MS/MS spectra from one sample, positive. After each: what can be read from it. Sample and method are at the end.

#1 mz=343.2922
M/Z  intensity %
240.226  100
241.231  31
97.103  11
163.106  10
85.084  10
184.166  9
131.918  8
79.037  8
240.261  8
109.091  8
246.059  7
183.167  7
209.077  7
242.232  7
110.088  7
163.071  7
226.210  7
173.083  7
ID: Best ion formula, uncertain: C19H39N2O3+. This scan alone may not settle the call. Much of the strong signal is not assigned to this ion. RT 306 s.

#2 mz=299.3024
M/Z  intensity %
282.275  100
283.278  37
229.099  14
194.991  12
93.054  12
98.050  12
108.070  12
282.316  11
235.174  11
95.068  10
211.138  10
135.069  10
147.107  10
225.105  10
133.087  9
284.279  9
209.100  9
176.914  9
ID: Mass differences fit NH3 to 282.275. By mass alone: 93.054 C3H9O3+. Formula: undetermined. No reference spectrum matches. RT 349 s.

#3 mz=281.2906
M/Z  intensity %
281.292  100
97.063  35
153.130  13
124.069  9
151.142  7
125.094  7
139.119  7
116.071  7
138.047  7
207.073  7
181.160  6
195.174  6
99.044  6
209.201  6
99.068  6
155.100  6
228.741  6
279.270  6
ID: Formula: undetermined. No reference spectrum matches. RT 363 s.

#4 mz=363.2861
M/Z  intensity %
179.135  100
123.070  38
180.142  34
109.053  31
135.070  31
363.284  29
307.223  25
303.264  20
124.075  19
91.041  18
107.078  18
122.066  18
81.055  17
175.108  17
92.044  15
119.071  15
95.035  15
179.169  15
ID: Mass differences fit C4H8 to 307.223, C2H4O2 to 303.264. Formula: undetermined. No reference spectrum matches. RT 474 s.

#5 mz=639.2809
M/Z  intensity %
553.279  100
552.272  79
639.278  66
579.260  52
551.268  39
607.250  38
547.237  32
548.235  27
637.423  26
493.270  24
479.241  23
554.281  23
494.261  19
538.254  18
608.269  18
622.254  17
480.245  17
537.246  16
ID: Best ion formula, uncertain: C36H39N4O7+. (p = 0.58). RT 485 s.
Peak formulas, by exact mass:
  480.245 = C34H30N3+
  547.237 = C33H31N4O4+
  548.235 = C30H34N3O7+
  551.268 = C33H35N4O4+
  553.279 = C33H37N4O4+
  579.260 = C34H35N4O5+
  622.254 = C36H36N3O7+
  639.278 = C36H39N4O7+ (precursor)

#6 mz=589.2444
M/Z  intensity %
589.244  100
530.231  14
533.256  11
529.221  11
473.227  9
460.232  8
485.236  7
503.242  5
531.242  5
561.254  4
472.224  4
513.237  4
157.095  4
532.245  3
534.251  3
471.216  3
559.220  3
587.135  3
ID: Mass differences fit C2H4O2 to 529.221, C3H2O3 to 503.242. Formula: undetermined. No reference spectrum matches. RT 488 s.

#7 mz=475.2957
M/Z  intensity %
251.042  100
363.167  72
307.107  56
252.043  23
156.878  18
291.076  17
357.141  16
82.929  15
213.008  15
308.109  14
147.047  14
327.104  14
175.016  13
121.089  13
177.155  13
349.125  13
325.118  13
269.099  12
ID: Best ion formula, uncertain: C28H44O4P+. Much of the strong signal is not assigned to this ion. RT 496 s.

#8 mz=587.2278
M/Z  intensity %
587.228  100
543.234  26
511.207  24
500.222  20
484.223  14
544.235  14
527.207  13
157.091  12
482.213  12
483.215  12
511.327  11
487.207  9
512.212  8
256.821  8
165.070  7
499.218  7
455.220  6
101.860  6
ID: Mass differences fit C2H4O2 to 527.207. Formula: undetermined. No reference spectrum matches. RT 499 s.

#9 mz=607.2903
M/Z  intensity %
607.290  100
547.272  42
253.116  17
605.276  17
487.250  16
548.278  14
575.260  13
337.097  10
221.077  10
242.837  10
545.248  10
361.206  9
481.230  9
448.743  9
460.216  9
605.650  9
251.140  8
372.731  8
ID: Mass differences fit C2H4O2 to 547.272. Formula: undetermined. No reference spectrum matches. RT 527 s.

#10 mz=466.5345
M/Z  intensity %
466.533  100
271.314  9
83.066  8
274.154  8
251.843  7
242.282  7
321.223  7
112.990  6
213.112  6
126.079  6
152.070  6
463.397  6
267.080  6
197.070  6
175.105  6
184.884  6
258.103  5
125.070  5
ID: Best ion formula, uncertain: C32H68N+. RT 553 s.

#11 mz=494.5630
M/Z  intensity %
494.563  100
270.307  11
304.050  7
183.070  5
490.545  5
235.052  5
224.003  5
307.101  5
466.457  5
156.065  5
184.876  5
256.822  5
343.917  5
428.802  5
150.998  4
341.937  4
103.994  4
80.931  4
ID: Best ion formula, uncertain: C34H72N+. This scan alone may not settle the call. RT 588 s.

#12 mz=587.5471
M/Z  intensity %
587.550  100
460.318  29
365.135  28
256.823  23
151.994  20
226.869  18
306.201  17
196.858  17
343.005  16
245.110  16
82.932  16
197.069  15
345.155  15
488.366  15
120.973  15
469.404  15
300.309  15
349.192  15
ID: Best ion formula, uncertain: C36H72N2NaO2+. Another ion of the same compound would help confirm this. Much of the strong signal is not assigned to this ion. RT 627 s.

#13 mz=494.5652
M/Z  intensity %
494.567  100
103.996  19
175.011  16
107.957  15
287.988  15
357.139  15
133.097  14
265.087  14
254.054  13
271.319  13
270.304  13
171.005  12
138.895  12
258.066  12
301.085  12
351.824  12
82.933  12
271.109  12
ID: Best ion formula, uncertain: C34H72N+. This scan alone may not settle the call. Much of the strong signal is not assigned to this ion. RT 628 s.

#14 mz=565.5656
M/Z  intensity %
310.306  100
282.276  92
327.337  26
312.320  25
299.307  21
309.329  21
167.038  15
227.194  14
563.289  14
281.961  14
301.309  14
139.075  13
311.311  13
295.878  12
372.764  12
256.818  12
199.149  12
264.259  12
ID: Best ion formula, uncertain: C36H73N2O2+. Much of the strong signal is not assigned to this ion. RT 630 s.

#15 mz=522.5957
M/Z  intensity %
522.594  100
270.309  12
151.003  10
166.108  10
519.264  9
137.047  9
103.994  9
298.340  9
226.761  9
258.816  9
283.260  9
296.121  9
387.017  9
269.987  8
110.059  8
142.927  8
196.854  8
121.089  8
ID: Best ion formula, uncertain: C36H76N+. This scan alone may not settle the call. RT 658 s.

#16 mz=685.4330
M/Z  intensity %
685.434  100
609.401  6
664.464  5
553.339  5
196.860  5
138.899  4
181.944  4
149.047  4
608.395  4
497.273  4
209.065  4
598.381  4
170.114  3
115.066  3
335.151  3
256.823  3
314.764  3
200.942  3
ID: Best ion formula, uncertain: C42H63NaO4P+. Another ion of the same compound would help confirm this. RT 665 s.

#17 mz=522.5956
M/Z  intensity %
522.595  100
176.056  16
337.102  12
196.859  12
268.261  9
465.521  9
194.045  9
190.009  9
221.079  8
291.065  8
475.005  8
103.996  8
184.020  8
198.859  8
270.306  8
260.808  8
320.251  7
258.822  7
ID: Best ion formula, uncertain: C36H76N+. RT 692 s.

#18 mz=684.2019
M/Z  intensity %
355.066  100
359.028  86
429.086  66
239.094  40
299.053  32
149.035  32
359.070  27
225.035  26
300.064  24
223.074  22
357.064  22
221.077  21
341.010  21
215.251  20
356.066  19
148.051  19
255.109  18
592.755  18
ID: Reads as siloxane background ion. This scan alone may not settle the call. (p = 0.93). RT 697 s.

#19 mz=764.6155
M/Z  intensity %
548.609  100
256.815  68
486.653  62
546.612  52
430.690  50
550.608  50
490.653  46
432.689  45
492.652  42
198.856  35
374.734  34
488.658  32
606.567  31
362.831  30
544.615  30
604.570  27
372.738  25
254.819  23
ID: Best ion formula, uncertain: C42H87NO8P+. Much of the strong signal is not assigned to this ion. RT 703 s.

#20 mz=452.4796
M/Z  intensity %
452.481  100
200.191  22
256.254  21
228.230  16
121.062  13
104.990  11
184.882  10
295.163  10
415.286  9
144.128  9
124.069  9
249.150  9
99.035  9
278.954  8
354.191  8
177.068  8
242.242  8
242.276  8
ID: Best ion formula, uncertain: C30H62NO+. This scan alone may not settle the call. RT 716 s.

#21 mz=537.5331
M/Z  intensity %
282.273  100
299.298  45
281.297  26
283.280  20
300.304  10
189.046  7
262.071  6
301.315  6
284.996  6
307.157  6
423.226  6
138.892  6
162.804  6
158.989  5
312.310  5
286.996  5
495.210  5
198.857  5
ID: Best ion formula, uncertain: C34H69N2O2+. Much of the strong signal is not assigned to this ion. RT 730 s.

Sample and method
Source: Porites
Mass spectrometer: maXis
Study design: Coral (Porites) samples were collected to allow 3D visualization of the coral metabolome.
Material: coral tissue
Title: 3D Coral Metabolomics
